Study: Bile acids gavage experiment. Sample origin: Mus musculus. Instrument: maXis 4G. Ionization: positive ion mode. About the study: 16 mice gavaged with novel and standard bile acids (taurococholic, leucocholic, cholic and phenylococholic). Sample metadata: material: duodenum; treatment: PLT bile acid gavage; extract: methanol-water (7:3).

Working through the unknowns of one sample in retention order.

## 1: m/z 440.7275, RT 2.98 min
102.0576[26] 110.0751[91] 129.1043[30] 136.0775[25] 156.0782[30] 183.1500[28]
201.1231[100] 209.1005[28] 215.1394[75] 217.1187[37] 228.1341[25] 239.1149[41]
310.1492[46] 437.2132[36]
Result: Formula: undetermined. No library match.

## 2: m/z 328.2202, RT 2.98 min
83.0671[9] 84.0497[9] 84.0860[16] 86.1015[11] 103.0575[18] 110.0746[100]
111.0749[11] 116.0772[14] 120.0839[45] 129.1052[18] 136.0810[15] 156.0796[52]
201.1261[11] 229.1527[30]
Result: Ion formula probably C16H30N3O4+. This scan alone may not settle the call. Some main peaks are unassigned, so the spectrum may be mixed.

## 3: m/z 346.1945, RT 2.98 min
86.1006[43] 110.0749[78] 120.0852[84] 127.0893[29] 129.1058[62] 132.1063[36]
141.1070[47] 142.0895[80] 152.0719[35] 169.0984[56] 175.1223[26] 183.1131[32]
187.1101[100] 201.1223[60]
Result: Composition C15H28N3O6+; not identified further. Some main peaks are unassigned, so the spectrum may be mixed.

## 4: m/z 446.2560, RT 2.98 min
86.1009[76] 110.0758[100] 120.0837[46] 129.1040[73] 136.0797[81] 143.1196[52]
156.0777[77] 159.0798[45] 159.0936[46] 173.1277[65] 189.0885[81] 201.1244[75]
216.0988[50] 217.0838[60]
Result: Formula: undetermined. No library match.

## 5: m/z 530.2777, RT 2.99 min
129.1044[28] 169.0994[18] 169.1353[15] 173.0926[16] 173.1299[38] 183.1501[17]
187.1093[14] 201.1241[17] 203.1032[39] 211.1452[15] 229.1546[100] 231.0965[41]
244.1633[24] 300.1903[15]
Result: C23H40N5O9+; most likely C23H39N5O9 as [M+H]+. No structure assigned. Class: Polypeptides. This scan alone may not settle the call. Confidence 0.88.
Annotated peaks: 173.0926 C7H13N2O3+; 183.1501 C10H19N2O+; 201.1241 C9H17N2O3+; 203.1032 C8H15N2O4+; 211.1452 C11H19N2O2+; 229.1546 C11H21N2O3+; 231.0965 C7H13N5O4+•

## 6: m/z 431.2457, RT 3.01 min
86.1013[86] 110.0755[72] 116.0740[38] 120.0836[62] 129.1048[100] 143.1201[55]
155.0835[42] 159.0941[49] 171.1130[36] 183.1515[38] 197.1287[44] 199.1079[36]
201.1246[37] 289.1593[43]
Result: Low-mass fragments fit 171.1130 C8H15N2O2+. Formula: undetermined. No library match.

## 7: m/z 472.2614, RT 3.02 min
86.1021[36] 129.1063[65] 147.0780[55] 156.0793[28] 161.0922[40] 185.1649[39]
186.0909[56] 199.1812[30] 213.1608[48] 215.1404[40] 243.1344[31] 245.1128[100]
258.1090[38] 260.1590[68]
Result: Low-mass fragments fit 161.0922 C6H13N2O3+. Formula: undetermined. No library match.

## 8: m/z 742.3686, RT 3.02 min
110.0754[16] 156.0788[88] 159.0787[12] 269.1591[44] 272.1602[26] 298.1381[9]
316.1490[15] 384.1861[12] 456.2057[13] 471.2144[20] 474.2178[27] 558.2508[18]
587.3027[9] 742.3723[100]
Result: Formula: undetermined. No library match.

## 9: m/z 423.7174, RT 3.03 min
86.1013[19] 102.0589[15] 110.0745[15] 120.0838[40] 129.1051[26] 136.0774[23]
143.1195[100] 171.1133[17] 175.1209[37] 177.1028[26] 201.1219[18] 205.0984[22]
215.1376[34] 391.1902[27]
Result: Low-mass fragments fit 171.1133 C8H15N2O2+. Formula: undetermined. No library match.

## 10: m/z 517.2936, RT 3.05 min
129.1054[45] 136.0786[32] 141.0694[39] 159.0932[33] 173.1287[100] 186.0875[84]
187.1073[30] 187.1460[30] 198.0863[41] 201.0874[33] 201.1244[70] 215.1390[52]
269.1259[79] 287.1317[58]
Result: Low-mass fragments fit 173.1287 C8H17N2O2+, 141.0694 C11H9+. Formula: undetermined. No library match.

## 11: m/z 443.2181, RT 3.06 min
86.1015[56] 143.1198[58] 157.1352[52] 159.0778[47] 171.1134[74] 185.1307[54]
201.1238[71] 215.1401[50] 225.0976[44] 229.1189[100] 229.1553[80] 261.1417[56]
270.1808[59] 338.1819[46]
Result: Low-mass fragments fit 171.1134 C8H15N2O2+. Formula: undetermined. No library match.

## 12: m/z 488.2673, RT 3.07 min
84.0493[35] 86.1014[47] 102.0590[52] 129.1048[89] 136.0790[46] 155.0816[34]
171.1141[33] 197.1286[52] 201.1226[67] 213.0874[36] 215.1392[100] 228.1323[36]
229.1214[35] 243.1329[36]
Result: Ion formula probably C21H38N5O8+. This scan alone may not settle the call. Confidence 0.89.
Annotated peaks: 155.0816 C7H11N2O2+; 197.1286 C10H17N2O2+; 213.0874 C9H13N2O4+; 215.1392 C10H19N2O3+; 229.1214 C13H15N3O+•; 243.1329 C9H17N5O3+•

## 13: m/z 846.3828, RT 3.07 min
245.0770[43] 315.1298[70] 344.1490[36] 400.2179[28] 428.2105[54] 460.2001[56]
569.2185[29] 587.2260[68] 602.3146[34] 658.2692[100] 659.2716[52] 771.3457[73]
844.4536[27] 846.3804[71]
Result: Ion formula probably C34H56N9O16+. Confidence 0.65.
Annotated peaks: 245.0770 C9H13N2O6+; 344.1490 C19H22NO5+; 428.2105 C13H30N7O9+; 587.2260 C18H35N8O14+; 659.2716 C23H43N6O16+ (loss of C11H13N3); 846.3804 precursor

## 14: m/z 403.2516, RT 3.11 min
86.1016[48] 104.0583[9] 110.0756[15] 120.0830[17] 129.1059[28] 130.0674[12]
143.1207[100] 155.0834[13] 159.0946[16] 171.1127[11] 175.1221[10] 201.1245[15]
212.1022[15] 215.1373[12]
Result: Ion formula probably C18H35N4O6+. This scan alone may not settle the call. Some main peaks are unassigned, so the spectrum may be mixed.

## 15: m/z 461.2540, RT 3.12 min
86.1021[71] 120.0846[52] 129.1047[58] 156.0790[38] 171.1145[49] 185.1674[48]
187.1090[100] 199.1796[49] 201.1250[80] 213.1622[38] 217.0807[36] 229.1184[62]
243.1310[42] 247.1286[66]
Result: Formula: undetermined. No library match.

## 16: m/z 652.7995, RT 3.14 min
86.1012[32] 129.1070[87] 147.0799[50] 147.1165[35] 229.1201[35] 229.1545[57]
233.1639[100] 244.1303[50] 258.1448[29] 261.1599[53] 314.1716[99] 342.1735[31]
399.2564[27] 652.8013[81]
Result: Low-mass fragments fit 147.1165 C11H15+. Formula: undetermined. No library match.

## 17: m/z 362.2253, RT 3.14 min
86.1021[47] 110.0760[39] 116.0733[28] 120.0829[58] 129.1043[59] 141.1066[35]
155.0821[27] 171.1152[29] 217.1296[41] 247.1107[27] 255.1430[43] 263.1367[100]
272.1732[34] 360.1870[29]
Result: Low-mass fragments fit 155.0821 C7H11N2O2+. Formula: undetermined. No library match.

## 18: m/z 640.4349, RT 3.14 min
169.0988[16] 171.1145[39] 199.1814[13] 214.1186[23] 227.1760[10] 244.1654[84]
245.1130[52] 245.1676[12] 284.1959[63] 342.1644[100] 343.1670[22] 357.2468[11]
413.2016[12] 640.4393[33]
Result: Ion formula probably C31H58N7O7+. Confidence 0.69.
Annotated peaks: 199.1814 C11H23N2O+; 214.1186 C9H16N3O3+; 227.1760 C12H23N2O2+; 244.1654 C11H22N3O3+; 245.1130 C10H17N2O5+; 284.1959 C12H24N6O2+•; 342.1644 C13H22N6O5+•; 357.2468 C12H33N6O6+; 413.2016 C16H27N7O6+•; 640.4393 precursor

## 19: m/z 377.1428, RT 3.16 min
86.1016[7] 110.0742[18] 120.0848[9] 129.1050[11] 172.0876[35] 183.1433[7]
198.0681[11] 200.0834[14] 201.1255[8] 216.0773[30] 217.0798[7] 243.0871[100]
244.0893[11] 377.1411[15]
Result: Likely Riboflavin, Cc1cc2nc3c(=O)[nH]c(=O)nc-3n(CC(O)C(O)C(O)CO)c2cc1C (C17H20N4O6, [M+H]+). Class: Pteridines and derivatives. Confidence 0.86.
Candidates for C17H20N4O6 [M+H]+, with the chance of each: Riboflavin, Cc1cc2nc3c(=O)[nH]c(=O)nc-3n(CC(O)C(O)C(O)CO)c2cc1C: 0.86; none of these: 0.14
Annotated peaks: 172.0876 C10H10N3+; 198.0681 C13H10O2+•; 200.0834 C13H12O2+•; 216.0773 C11H10N3O2+ (loss of C6H11NO4)

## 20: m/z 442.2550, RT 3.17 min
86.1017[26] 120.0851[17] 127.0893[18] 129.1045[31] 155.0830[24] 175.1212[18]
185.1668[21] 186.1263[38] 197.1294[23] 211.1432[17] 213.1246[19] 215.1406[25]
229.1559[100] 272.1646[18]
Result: Formula: undetermined. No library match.

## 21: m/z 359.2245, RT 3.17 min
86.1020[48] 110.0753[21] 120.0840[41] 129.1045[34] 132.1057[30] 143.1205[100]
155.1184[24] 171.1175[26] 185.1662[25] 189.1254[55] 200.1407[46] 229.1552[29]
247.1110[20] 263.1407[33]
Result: Low-mass fragments fit 171.1175 C13H15+, 155.1184 C8H15N2O+. Formula: undetermined. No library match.

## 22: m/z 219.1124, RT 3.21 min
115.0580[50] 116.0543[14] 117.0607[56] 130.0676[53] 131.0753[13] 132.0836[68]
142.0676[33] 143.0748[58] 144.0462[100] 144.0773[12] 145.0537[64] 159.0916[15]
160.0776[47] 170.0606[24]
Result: Ion formula probably C12H15N2O2+. This ion alone may not settle the call. Some main peaks are unassigned, so the spectrum may be mixed.

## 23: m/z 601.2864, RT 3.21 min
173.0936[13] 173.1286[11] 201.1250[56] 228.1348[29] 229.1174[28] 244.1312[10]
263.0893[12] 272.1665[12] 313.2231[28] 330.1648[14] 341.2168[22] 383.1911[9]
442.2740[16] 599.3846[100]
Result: Low-mass fragments fit 173.1286 C8H17N2O2+. Formula: undetermined. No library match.

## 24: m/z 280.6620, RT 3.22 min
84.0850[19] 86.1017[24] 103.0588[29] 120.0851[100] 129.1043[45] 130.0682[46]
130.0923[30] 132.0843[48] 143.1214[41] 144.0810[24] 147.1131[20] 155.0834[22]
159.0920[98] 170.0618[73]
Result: Formula: undetermined. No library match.

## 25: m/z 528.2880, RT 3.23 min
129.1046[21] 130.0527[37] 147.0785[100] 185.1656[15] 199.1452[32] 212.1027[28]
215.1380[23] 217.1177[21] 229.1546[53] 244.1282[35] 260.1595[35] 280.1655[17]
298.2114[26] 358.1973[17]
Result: Formula: undetermined. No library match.

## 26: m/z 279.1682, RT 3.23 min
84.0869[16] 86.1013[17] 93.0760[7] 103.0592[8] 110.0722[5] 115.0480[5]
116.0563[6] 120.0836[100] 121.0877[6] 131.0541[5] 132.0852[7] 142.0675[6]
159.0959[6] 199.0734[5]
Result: C15H23N2O3+; most likely C15H22N2O3 as [M+H]+. No structure assigned. Some main peaks are unassigned, so the spectrum may be mixed.

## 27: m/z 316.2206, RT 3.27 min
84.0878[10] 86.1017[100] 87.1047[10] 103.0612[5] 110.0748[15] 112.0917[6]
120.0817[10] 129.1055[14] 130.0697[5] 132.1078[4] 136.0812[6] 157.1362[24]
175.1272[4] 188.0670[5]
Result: Ion formula probably C15H30N3O4+. This scan alone may not settle the call. Some main peaks are unassigned, so the spectrum may be mixed.

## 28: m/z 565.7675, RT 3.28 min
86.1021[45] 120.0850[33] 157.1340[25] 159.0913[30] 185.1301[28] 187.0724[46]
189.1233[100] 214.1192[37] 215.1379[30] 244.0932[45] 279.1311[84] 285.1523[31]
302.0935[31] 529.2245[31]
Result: Low-mass fragments fit 159.0913 C10H11N2+, 157.1340 C8H17N2O+. Formula: undetermined. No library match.

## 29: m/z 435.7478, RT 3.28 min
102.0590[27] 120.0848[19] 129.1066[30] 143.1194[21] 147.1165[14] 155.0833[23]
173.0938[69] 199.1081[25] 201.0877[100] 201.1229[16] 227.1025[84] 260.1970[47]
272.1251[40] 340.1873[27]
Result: Low-mass fragments fit 147.1165 C11H15+. Formula: undetermined. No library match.
